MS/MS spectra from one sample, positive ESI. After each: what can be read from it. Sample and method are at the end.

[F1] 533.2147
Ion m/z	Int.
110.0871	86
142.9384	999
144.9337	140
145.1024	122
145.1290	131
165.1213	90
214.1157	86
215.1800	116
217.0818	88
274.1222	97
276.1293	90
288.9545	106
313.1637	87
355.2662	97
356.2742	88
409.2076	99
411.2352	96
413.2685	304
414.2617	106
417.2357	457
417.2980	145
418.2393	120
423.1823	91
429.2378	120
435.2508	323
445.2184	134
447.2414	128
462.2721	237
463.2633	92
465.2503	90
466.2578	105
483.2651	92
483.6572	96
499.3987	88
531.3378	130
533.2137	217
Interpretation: Ion formula probably C26H42ClO5S2+. Observed at 363 s.

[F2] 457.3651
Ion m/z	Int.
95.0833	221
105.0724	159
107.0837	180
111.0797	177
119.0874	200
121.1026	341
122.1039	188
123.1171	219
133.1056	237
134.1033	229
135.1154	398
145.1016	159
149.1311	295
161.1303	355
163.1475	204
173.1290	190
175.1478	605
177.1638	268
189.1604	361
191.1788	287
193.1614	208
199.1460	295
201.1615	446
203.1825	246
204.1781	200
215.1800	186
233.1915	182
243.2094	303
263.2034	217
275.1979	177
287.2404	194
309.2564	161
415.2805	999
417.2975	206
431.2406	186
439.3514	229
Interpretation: Ion formula C30H49O3+; adduct and structure open. Much of the strong signal is not assigned to this ion. Observed at 495 s.

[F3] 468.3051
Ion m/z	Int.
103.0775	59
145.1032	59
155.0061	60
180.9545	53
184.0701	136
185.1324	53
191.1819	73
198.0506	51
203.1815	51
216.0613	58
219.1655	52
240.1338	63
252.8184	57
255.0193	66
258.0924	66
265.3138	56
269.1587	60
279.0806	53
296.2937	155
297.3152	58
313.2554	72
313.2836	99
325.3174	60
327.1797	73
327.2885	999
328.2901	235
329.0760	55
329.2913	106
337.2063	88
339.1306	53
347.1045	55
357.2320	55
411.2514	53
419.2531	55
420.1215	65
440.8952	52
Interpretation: Ion formula probably C22H47NO7P+. Observed at 541 s.
Peaks: 419.2531 C21H40O6P+ | 327.2885 C20H39O3+ | 297.3152 C20H41O+ | 296.2937 C19H38NO+ | 240.1338 C9H23NO4P+ | 216.0613 C5H15NO6P+ | 185.1324 C14H17+

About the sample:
MS platform: maXis
Preparation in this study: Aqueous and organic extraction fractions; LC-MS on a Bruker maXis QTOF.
Run details: run type: pooled QC
Study: Mouse dataset
